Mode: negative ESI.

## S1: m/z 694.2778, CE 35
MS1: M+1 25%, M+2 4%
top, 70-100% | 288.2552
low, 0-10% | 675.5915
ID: Best ion formula, uncertain: C27H44N5O16-. This scan alone may not settle the call. tR 1392 s.
Possible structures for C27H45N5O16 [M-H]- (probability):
- glucosaminylmuramyl dipeptide, CC(=O)NC(C=O)C(OC(C)C(=O)NC(C)C(=O)NC(CCC(=O)O)C(N)=O)C(OC1OC(CO)C(O)C(O)C1NC(C)=O)C(O)CO, p=0.22
- (NAG)(NAM)-Aq, CC(=O)NC1C(OC2C(CO)OC(O)C(NC(C)=O)C2OC(C)C(=O)NC(C)C(=O)NC(CCC(=O)O)C(N)=O)OC(CO)C(O)C1O, p=0.11
- CC(=O)NC(C=O)C(OC(C)C(=O)NC(C)C(=O)NC(CCC(N)=O)C(=O)O)C(OC1OC(CO)C(O)C(O)C1NC(C)=O)C(O)CO, p=0.06
- none of these, p=0.61
Assigned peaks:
- 288.2552 C16H34NO3-

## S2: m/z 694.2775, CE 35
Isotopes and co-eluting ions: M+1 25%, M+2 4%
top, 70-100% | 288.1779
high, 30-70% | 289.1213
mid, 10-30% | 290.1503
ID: Best ion formula, uncertain: C27H44N5O16-. This scan alone may not settle the call. tR 1403 s.
Possible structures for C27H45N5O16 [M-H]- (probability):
- glucosaminylmuramyl dipeptide, CC(=O)NC(C=O)C(OC(C)C(=O)NC(C)C(=O)NC(CCC(=O)O)C(N)=O)C(OC1OC(CO)C(O)C(O)C1NC(C)=O)C(O)CO, p=0.22
- (NAG)(NAM)-Aq, CC(=O)NC1C(OC2C(CO)OC(O)C(NC(C)=O)C2OC(C)C(=O)NC(C)C(=O)NC(CCC(=O)O)C(N)=O)OC(CO)C(O)C1O, p=0.11
- CC(=O)NC(C=O)C(OC(C)C(=O)NC(C)C(=O)NC(CCC(N)=O)C(=O)O)C(OC1OC(CO)C(O)C(O)C1NC(C)=O)C(O)CO, p=0.06
- none of these, p=0.61
Assigned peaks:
- 290.1503 C15H20N3O3-
- 288.1779 C21H22N-

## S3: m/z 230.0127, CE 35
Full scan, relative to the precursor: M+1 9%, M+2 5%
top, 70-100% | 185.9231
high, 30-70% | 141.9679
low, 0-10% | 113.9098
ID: Likely inorganic or metal-containing ion. tR 1712 s.

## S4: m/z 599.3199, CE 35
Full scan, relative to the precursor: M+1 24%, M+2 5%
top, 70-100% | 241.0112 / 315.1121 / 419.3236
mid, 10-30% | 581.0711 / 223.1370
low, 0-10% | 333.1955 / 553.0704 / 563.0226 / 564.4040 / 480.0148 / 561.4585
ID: Tentatively the lipid LPI 18:0 (C27H53O12P, [M-H]-). tR 3829 s.

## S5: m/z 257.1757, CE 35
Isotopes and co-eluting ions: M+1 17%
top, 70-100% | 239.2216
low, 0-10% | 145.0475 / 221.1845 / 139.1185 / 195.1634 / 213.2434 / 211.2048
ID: Best ion formula, uncertain: C14H25O4-. This scan alone may not settle the call. Much of the strong signal is not assigned to this ion. tR 3860 s.

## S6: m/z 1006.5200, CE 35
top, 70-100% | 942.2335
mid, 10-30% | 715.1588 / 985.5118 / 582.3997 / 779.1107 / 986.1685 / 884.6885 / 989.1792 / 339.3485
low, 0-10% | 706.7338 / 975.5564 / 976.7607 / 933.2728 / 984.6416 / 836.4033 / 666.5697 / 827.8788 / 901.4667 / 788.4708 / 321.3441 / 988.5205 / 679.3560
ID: Likely multiply charged ion. This ion alone may not settle the call. The spectrum may be mixed. tR 3383 s.

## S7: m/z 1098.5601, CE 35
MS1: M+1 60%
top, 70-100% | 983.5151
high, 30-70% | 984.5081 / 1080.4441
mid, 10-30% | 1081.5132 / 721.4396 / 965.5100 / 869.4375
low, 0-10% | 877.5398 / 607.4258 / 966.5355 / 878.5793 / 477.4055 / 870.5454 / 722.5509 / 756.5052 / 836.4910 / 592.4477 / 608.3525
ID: Tentatively CC(C)CC(NC(=O)C(Cc1ccccc1)NC(=O)CNC(=O)CNC(=O)C(N)Cc1ccc(O)cc1)C(=O)NC(CCCNC(=N)N)C(=O)NC(CCCCN)C(=O)NC(Cc1ccc(O)cc1)C(=O)N1CCCC1C(=O)O or a related isomer (C54H77N13O12, [M-H]-). tR 2703 s.
Possible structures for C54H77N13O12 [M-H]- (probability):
- CC(C)CC(NC(=O)C(Cc1ccccc1)NC(=O)CNC(=O)CNC(=O)C(N)Cc1ccc(O)cc1)C(=O)NC(CCCNC(=N)N)C(=O)NC(CCCCN)C(=O)NC(Cc1ccc(O)cc1)C(=O)N1CCCC1C(=O)O, p=0.51
- none of these, p=0.49

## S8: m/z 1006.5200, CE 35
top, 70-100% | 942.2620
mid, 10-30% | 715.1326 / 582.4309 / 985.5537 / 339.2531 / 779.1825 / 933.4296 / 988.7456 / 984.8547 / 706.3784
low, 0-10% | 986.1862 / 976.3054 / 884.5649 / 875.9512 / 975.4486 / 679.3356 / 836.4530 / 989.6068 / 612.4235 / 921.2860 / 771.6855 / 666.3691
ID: Likely multiply charged ion. This ion alone may not settle the call. The spectrum may be mixed. tR 3387 s.

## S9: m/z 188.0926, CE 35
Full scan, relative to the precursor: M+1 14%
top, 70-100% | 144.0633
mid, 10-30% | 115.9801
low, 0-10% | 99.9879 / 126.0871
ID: Best ion formula, uncertain: C8H14NO4-. Much of the strong signal is not assigned to this ion. tR 2219 s.

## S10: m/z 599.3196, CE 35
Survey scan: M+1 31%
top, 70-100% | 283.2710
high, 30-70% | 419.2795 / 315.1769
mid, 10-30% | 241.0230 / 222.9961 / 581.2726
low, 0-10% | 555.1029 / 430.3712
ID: Best ion formula, uncertain: C27H52O12P-. tR 3804 s.
Assigned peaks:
- 419.2795 C25H39O5- loss of C2H13O7P
- 315.1769 C23H23O-

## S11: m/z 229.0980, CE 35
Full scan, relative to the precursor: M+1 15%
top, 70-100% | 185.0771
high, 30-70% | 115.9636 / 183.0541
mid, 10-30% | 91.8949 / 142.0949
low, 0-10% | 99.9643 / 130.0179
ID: Best ion formula, uncertain: C13H13N2O2-. Much of the strong signal is not assigned to this ion. tR 2317 s.

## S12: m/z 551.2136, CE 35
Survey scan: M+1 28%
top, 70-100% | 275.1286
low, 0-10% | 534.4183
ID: Best ion formula, uncertain: C27H35O12-. tR 2576 s.
Assigned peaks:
- 275.1286 C16H19O4-

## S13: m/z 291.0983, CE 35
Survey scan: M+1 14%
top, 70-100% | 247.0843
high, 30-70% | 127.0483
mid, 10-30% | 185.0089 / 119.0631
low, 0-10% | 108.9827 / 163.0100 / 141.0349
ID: [M+HCOO]- of C13H14N2O3; best candidate, uncertain: Antineoplaston A10, O=C1CCC(NC(=O)Cc2ccccc2)C(=O)N1. tR 1994 s.
Possible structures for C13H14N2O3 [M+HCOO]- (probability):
- Antineoplaston A10, O=C1CCC(NC(=O)Cc2ccccc2)C(=O)N1, p=0.56
- none of these, p=0.44

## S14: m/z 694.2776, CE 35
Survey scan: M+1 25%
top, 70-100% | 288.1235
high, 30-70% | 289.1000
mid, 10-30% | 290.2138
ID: Best ion formula, uncertain: C27H44N5O16-. This scan alone may not settle the call. tR 1401 s.
Possible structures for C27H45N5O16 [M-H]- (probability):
- glucosaminylmuramyl dipeptide, CC(=O)NC(C=O)C(OC(C)C(=O)NC(C)C(=O)NC(CCC(=O)O)C(N)=O)C(OC1OC(CO)C(O)C(O)C1NC(C)=O)C(O)CO, p=0.22
- (NAG)(NAM)-Aq, CC(=O)NC1C(OC2C(CO)OC(O)C(NC(C)=O)C2OC(C)C(=O)NC(C)C(=O)NC(CCC(=O)O)C(N)=O)OC(CO)C(O)C1O, p=0.11
- CC(=O)NC(C=O)C(OC(C)C(=O)NC(C)C(=O)NC(CCC(N)=O)C(=O)O)C(OC1OC(CO)C(O)C(O)C1NC(C)=O)C(O)CO, p=0.06
- none of these, p=0.61
Assigned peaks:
- 290.2138 C18H28NO2-

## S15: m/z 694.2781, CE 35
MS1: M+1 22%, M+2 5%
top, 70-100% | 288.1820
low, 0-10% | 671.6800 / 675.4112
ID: Best ion formula, uncertain: C27H44N5O16-. This scan alone may not settle the call. tR 1387 s.
Possible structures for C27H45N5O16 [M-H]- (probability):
- glucosaminylmuramyl dipeptide, CC(=O)NC(C=O)C(OC(C)C(=O)NC(C)C(=O)NC(CCC(=O)O)C(N)=O)C(OC1OC(CO)C(O)C(O)C1NC(C)=O)C(O)CO, p=0.22
- (NAG)(NAM)-Aq, CC(=O)NC1C(OC2C(CO)OC(O)C(NC(C)=O)C2OC(C)C(=O)NC(C)C(=O)NC(CCC(=O)O)C(N)=O)OC(CO)C(O)C1O, p=0.11
- CC(=O)NC(C=O)C(OC(C)C(=O)NC(C)C(=O)NC(CCC(N)=O)C(=O)O)C(OC1OC(CO)C(O)C(O)C1NC(C)=O)C(O)CO, p=0.06
- none of these, p=0.61

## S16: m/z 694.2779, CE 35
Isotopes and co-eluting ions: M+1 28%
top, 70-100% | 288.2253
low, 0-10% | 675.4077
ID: Best ion formula, uncertain: C27H44N5O16-. This scan alone may not settle the call. Much of the strong signal is not assigned to this ion. tR 1389 s.

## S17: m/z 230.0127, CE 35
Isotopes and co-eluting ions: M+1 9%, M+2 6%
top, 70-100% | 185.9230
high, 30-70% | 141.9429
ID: Likely inorganic or metal-containing ion. tR 1741 s.

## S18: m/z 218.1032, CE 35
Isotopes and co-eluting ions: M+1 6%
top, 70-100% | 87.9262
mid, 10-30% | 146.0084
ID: Best ion formula, uncertain: C9H16NO5-. Much of the strong signal is not assigned to this ion. tR 1685 s.

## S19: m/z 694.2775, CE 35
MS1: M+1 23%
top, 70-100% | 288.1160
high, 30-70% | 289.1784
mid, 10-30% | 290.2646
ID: Ion C27H44N5O16-, likely [M-H]- of C27H45N5O16; structure open. tR 1398 s.
Possible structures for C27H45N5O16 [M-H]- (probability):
- glucosaminylmuramyl dipeptide, CC(=O)NC(C=O)C(OC(C)C(=O)NC(C)C(=O)NC(CCC(=O)O)C(N)=O)C(OC1OC(CO)C(O)C(O)C1NC(C)=O)C(O)CO, p=0.34
- (NAG)(NAM)-Aq, CC(=O)NC1C(OC2C(CO)OC(O)C(NC(C)=O)C2OC(C)C(=O)NC(C)C(=O)NC(CCC(=O)O)C(N)=O)OC(CO)C(O)C1O, p=0.17
- CC(=O)NC(C=O)C(OC(C)C(=O)NC(C)C(=O)NC(CCC(N)=O)C(=O)O)C(OC1OC(CO)C(O)C(O)C1NC(C)=O)C(O)CO, p=0.10
- none of these, p=0.39

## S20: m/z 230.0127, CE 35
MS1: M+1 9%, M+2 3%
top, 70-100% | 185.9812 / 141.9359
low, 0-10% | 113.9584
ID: Likely inorganic or metal-containing ion. tR 1621 s.

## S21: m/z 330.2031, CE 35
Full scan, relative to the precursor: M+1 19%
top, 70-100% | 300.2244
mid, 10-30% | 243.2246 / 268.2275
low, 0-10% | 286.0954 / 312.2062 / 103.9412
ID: Best ion formula, uncertain: C15H28N3O5-. Much of the strong signal is not assigned to this ion. tR 1742 s.

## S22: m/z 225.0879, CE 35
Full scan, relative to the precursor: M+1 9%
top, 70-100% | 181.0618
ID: Best ion formula, uncertain: C10H13N2O4-. tR 1519 s.
Assigned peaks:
- 181.0618 C8H9N2O3- loss of C2H4O

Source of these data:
Listed for the study as a whole: food metagenome, blank sample
MS platform: LTQ-FT (Thermo Fisher Scientific)
Sample: food: Cheese (Parmesan); organism: food metagenome
Dataset: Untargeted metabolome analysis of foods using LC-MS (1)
